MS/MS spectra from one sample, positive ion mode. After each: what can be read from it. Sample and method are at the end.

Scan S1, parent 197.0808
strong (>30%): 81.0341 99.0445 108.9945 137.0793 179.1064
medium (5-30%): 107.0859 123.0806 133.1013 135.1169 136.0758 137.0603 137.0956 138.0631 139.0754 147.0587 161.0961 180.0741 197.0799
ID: Losses from the precursor: C2H4O2 to 137.0603. Fragment formulas: 139.0754 C8H11O2+, 99.0445 C5H7O2+, 81.0341 C5H5O+. The ion is C10H13O4+. Elutes at 1.9 min.

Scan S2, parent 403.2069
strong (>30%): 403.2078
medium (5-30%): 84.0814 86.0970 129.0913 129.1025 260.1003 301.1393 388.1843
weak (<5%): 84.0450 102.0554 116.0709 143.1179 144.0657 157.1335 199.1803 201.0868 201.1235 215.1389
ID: By mass alone: 129.1025 C6H13N2O+, 129.0913 C7H13O2+, 86.0970 C5H12N+. Often a marker: 86.0970 (leucine or isoleucine immonium); isomers are possible. Candidate ion formulas, none certain: C18H31N2O8+ (95% of fragment height). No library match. Elutes at 3.2 min.

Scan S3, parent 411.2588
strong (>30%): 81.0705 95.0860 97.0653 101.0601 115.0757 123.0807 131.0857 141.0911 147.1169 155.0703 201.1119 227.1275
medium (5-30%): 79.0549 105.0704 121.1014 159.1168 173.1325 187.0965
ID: By mass alone: 141.0911 C8H13O2+, 101.0601 C5H9O2+, 97.0653 C6H9O+. No formula scored well. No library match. Elutes at 3.2 min.

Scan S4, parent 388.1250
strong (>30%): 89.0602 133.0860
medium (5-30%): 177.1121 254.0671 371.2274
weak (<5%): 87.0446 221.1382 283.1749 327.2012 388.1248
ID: By mass alone: 89.0602 C4H9O2+. Often a marker: 89.0602 (polyethylene glycol unit); isomers are possible. No formula scored well. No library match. Elutes at 3.1 min.

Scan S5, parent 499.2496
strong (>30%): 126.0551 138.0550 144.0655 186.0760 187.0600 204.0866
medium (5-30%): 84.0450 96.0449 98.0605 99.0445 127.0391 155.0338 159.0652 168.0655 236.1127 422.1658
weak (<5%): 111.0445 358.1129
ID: Fragment formulas: 204.0866 C8H14NO5+, 126.0551 C6H8NO2+. Ion C20H39N2O12+, likely [M+NH4]+ of C20H35NO12; structure open. Class: Organooxygen compounds. (p = 0.82). Elutes at 2.1 min.

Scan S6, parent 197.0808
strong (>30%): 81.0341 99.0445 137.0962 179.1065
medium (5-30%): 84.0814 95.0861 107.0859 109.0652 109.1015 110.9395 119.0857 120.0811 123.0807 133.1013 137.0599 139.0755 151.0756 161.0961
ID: Losses from the precursor: CH2O2 to 151.0756, C2H4O2 to 137.0599. By mass alone: 137.0962 C9H13O+, 99.0445 C5H7O2+, 95.0861 C7H11+. No formula scored well. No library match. Elutes at 3.2 min.

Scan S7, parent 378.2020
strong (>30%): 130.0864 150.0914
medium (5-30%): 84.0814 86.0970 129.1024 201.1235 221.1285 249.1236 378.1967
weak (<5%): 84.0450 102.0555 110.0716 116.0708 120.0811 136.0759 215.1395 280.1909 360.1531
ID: By mass alone: 150.0914 C9H12NO+, 130.0864 C6H12NO2+, 86.0970 C5H12N+. Candidate ion formulas, none certain: C19H28N3O5+ (85% of fragment height). If right, neutral C19H27N3O5, [M+H]+. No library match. Elutes at 3.3 min.

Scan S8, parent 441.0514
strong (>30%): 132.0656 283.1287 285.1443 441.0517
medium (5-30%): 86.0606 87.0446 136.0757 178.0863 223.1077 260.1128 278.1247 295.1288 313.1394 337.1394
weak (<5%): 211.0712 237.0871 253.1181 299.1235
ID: By mass alone: 136.0757 C8H10NO+, 132.0656 C5H10NO3+, 87.0446 C4H7O2+. Often a marker: 136.0757 (tyrosine immonium); isomers are possible. No formula scored well. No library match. Elutes at 2.5 min.

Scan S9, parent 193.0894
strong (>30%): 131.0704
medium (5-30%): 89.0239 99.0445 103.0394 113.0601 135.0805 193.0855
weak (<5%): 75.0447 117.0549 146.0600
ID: Fragments: 131.0704 C6H11O3+, 113.0601 C6H9O2+, 103.0394 C4H7O3+. Ion C8H17O3S+, likely [M]+ of C8H17O3S; structure open. (p = 0.73). Elutes at 0.9 min.
Candidates for C8H17O3S [M]+, with the chance of each: COC(=O)CC(O)CC[S+](C)C (in silico): 14%; none of these: 86%

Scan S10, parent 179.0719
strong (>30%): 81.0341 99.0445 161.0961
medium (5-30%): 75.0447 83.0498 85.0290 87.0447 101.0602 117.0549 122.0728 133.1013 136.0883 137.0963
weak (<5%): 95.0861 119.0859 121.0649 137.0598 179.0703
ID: By mass alone: 101.0602 C5H9O2+, 99.0445 C5H7O2+, 85.0290 C4H5O2+. No formula scored well. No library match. Elutes at 0.9 min.

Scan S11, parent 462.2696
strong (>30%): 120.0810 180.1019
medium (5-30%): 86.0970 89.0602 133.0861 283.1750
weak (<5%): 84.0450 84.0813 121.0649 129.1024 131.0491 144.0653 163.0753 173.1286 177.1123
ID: Tentative composition C22H40NO9+. The call may need more than this one scan. (p = 0.67). Elutes at 2.9 min.

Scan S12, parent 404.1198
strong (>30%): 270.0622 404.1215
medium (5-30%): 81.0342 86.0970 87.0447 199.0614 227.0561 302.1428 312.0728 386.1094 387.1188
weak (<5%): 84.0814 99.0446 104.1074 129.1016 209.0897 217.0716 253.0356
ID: Losses from the precursor: H2O to 386.1094. By mass alone: 87.0447 C4H7O2+. Candidate ion formulas, none certain: C17H26NO6S2+ (72% of fragment height). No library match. Elutes at 3.3 min.

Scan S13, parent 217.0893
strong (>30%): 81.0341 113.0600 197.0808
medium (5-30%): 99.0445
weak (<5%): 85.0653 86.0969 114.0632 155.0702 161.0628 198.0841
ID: By mass alone: 113.0600 C6H9O2+, 99.0445 C5H7O2+, 81.0341 C5H5O+. No formula scored well. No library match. Elutes at 1.9 min.

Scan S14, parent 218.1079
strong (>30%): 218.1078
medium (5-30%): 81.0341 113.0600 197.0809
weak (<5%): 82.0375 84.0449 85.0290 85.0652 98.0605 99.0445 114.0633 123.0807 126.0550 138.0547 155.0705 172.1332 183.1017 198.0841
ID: By mass alone: 172.1332 C9H18NO2+, 85.0652 C5H9O+, 84.0449 C4H6NO+. No formula scored well. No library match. Elutes at 1.7 min.

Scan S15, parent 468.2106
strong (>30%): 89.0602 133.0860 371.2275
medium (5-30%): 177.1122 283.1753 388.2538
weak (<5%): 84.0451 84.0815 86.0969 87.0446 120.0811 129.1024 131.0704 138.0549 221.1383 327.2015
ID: Fragments: 371.2275 C16H35O9+, 327.2015 C14H31O8+, 283.1753 C12H27O7+, 177.1122 C8H17O4+, 89.0602 C4H9O2+, 87.0446 C4H7O2+. [M+NH4]+ of C16H34O12S; best candidate, uncertain: O=S(=O)(O)OCCOCCOCCOCCOCCOCCOCCOCCO. Class: Organic sulfuric acids and derivatives. (p = 0.66). Elutes at 2.9 min.
Candidates for C16H34O12S [M+NH4]+, with the chance of each: O=S(=O)(O)OCCOCCOCCOCCOCCOCCOCCOCCO: 66%; none of these: 34%

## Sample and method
Source given for the study: environmental samples
MS platform: Q Exactive
Material: seawater dissolved organic matter
Method: positive mode
Extract: PPL solid-phase extraction
Data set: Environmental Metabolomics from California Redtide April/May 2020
